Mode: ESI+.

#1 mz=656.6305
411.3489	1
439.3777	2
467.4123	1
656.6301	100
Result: Composition C42H83NNaO2+; not identified further. This ion alone may not settle the call. Retention 14.9 min. Collision energy 25.

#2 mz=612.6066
262.2518	2
264.2679	100	C18H34N+
313.2738	2
339.2879	2
355.0698	2
356.0709	2
357.0681	3
577.5155	3
612.6065	13	precursor
Result: Tentatively the lipid Cer 42:2;O2 (C42H81NO3, [M+H-2H2O]+). This ion alone may not settle the call. Retention 15.0 min. Collision energy 25.

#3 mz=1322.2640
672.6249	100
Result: Composition C84H166N2NaO6+; not identified further. This ion alone may not settle the call. Much of the strong signal is not assigned to this ion. Retention 15.0 min. Collision energy 25.

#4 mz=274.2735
90.9770	1
106.0866	1	C4H12NO2+
256.2631	1	C16H34NO+
274.2732	100	precursor
Result: Composition C16H36NO2+; not identified further. Retention 15.0 min. Collision energy 25.
Ranked candidates: Palmitic acid, CCCCCCCCCCCCCCCC(=O)O as [M+NH4]+, p=0.30; Lauryldiethanolamine, CCCCCCCCCCCCN(CCO)CCO as [M+H]+, p=0.06; something else, p=0.64

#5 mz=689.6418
81.0703	11	C6H9+
83.0859	9	C6H11+
85.1016	7	C6H13+
93.0702	2	C7H9+
95.0858	15	C7H11+
97.1014	10	C7H13+
107.0856	2	C8H11+
109.1012	11	C8H13+
111.1170	6	C8H15+
121.1013	5	C9H13+
123.1167	5	C9H15+
125.1322	2	C9H17+
135.1166	5	C10H15+
137.1320	3	C10H17+
149.1320	2	C11H17+
247.2411	2	C18H31+
265.2521	7	C18H33O+
689.6431	100	precursor
Result: Likely formula C45H86O5 ([M+H-H2O]+, ion C45H85O4+). The spectrum may be mixed. Retention 15.1 min. Collision energy 25.

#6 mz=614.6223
264.2678	100	C18H34N+
368.3878	2
614.6215	10	precursor
Result: Likely the lipid Cer 42:1;O2 (C42H83NO3, [M+H-2H2O]+). Retention 15.1 min. Collision energy 25.

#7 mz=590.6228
83.0859	1	C6H11+
97.1014	3	C7H13+
111.1170	1	C8H15+
125.1318	1
253.2720	1
268.2992	18	C18H38N+
340.3568	24	C22H46NO+
590.6219	100	precursor
Result: [M+H]+ of C40H79NO; probably N-[(Z)-octadec-9-enyl]docosanamide, CCCCCCCCC=CCCCCCCCCNC(=O)CCCCCCCCCCCCCCCCCCCCC or a near isomer. Retention 15.0 min. Collision energy 25.
Ranked candidates for C40H79NO [M+H]+: N-[(Z)-octadec-9-enyl]docosanamide, CCCCCCCCC=CCCCCCCCCNC(=O)CCCCCCCCCCCCCCCCCCCCC, p=0.71; something else, p=0.29

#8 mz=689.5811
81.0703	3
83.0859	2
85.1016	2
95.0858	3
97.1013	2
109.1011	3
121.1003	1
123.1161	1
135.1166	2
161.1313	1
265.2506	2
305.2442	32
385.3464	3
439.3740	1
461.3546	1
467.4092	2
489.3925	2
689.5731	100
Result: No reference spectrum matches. Formula candidates: C42H77N2O5+ (71% of fragment height). Assuming C42H77N2O5+: main product ions: 489.3925 C31H53O4+, 467.4092 C29H55O4+, 385.3464 C27H45O+, 305.2442 C15H33N2O4+, 135.1166 C10H15+, 123.1161 C9H15+, 121.1003 C9H13+, 109.1011 C8H13+, 97.1013 C7H13+, 95.0858 C7H11+, 85.1016 C6H13+, 83.0859 C6H11+, 81.0703 C6H9+. Retention 15.0 min. Collision energy 25.

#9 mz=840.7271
146.9813	1
184.0731	3
252.2683	2
264.2680	20	C18H34N+
280.2991	9	C19H38N+
282.2791	2
292.2990	100	C20H38N+
310.3098	10	C20H40NO+
368.3881	2
630.6523	2
642.6545	10	C44H84NO+
644.6725	4
657.6249	1
660.6633	20
772.5380	2
781.6218	3
782.5575	1
822.7158	14	C50H96NO7+
Result: Likely the lipid HexCer 44:1;O2 (C50H97NO8, [M+H]+). Retention 15.1 min. Collision energy 25.

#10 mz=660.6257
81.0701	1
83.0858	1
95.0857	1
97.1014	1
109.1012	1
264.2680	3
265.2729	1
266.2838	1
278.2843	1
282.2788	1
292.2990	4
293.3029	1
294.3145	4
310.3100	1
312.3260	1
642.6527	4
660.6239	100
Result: Composition C41H83NNaO3+; not identified further. This ion alone may not settle the call. Retention 14.9 min. Collision energy 25.

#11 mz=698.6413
634.6495	1	C42H84NO2+
680.6376	1
698.6403	100	precursor
Result: Tentatively the lipid Cer 44:2;O2 (C44H85NO3, [M+Na]+). This ion alone may not settle the call. Retention 15.0 min. Collision energy 25.

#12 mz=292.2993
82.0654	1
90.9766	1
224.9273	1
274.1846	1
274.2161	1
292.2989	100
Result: Ion formula probably C20H38N+. This ion alone may not settle the call. Retention 15.1 min. Collision energy 25.

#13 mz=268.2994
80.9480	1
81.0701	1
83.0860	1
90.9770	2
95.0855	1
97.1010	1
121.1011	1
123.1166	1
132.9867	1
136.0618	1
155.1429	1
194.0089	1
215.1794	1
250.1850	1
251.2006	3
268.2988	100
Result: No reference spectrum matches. No confident formula. Fragments with one fitting formula: 97.1010 C7H13+, 83.0860 C6H11+. Retention 14.9 min. Collision energy 25.

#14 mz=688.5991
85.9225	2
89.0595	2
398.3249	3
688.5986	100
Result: Composition C42H83KNO3+; not identified further. This ion alone may not settle the call. Retention 15.1 min. Collision energy 25.

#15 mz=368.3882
88.0760	1	C4H10NO+
102.0912	1	C5H12NO+
368.3872	100	precursor
Result: Likely formula C24H49NO ([M+H]+, ion C24H50NO+). Retention 15.1 min. Collision energy 25.
Ranked candidates for C24H49NO [M+H]+: tetracosanamide, CCCCCCCCCCCCCCCCCCCCCCCC(N)=O, p=0.07; 4-icosylmorpholine, CCCCCCCCCCCCCCCCCCCCN1CCOCC1, p=0.05; something else, p=0.88

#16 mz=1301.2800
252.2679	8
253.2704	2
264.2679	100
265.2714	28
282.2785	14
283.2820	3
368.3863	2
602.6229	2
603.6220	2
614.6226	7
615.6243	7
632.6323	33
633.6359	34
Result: Composition C84H167N2O6+; not identified further. What was isolated is the M+1 isotope of that ion. Retention 15.1 min. Collision energy 25.

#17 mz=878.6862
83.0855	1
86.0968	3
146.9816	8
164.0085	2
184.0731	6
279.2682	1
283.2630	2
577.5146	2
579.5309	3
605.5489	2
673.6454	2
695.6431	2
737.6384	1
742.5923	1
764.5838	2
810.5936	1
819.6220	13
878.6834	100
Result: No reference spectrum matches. No confident formula. Fragments with one fitting formula: 86.0968 C5H12N+, 83.0855 C6H11+. Retention 15.1 min. Collision energy 25.

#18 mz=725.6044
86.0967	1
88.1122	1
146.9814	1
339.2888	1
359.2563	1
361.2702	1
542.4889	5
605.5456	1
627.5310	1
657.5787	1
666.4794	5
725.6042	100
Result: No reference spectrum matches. No confident formula. Fragments with one fitting formula: 88.1122 C5H14N+, 86.0967 C5H12N+. Retention 15.0 min. Collision energy 25.

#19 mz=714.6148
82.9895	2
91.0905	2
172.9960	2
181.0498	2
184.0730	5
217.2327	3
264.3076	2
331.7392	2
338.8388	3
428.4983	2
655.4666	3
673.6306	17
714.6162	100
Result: Composition C44H85KNO3+; not identified further. This ion alone may not settle the call. Retention 15.0 min. Collision energy 25.

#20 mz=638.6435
81.0702	2
83.0857	1
95.0858	3
97.1015	2
109.1014	2
252.2679	12	C17H34N+
266.2837	9	C18H36N+
268.2985	1
270.2784	18	C17H36NO+
284.2941	22	C18H38NO+
288.2889	10	C17H38NO2+
298.3091	2
302.3046	7	C18H40NO2+
354.3722	10	C23H48NO+
368.3884	3
602.6215	7
620.6323	100	C41H82NO2+
638.6425	16	precursor
Result: Likely the lipid Cer 41:0;O2 (C41H83NO3, [M+H]+). Retention 15.0 min. Collision energy 25.

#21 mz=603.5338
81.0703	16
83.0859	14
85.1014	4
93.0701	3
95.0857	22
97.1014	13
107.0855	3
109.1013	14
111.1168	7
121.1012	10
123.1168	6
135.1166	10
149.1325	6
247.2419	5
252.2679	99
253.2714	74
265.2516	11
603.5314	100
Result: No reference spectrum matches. No confident formula. Fragments with one fitting formula: 149.1325 C11H17+, 135.1166 C10H15+, 123.1168 C9H15+, 121.1012 C9H13+, 111.1168 C8H15+, 109.1013 C8H13+, 97.1014 C7H13+, 95.0857 C7H11+, 83.0859 C6H11+, 81.0703 C6H9+. Retention 15.1 min. Collision energy 25.

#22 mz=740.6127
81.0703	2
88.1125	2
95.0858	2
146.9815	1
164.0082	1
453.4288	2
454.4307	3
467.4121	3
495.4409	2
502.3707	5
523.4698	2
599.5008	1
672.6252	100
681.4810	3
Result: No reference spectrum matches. Formula candidates: C42H82N3O7+ (67% of fragment height). Retention 15.1 min. Collision energy 25.

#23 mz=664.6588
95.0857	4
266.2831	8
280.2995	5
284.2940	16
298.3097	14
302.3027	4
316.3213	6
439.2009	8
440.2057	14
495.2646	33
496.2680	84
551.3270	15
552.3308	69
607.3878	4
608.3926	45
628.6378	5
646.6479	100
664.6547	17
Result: Likely formula C43H85NO3 ([M+H]+, ion C43H86NO3+). Much of the strong signal is not assigned to this ion. The spectrum may be mixed. Retention 14.9 min. Collision energy 25.

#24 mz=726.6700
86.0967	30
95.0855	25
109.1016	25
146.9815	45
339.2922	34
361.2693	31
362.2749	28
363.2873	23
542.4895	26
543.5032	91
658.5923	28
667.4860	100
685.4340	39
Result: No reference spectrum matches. No confident formula. Fragments with one fitting formula: 109.1016 C8H13+, 95.0855 C7H11+, 86.0967 C5H12N+. The spectrum may be mixed. Retention 14.9 min. Collision energy 25.

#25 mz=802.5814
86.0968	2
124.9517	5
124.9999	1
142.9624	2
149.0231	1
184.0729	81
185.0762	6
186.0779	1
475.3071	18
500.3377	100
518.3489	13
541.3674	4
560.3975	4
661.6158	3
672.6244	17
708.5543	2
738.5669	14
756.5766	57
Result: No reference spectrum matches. No confident formula. Mass differences fit CH2O2 to 756.5766, CH2O2 + H2O to 738.5669. Retention 15.1 min. Collision energy 25.

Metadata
Organism or sample type: Homo sapiens
Acquired on: ABI Sciex 6600 TripleTOF
Sample metadata: genotype: wild type; strain: PLC/PRF/5 (PLC) hepatocellular carcinoma cell line; material: Cultured cells; chromatography: HILIC; ACQUITY UPLC BEH Amide (100 x 2.1mm,1.7um)
Title: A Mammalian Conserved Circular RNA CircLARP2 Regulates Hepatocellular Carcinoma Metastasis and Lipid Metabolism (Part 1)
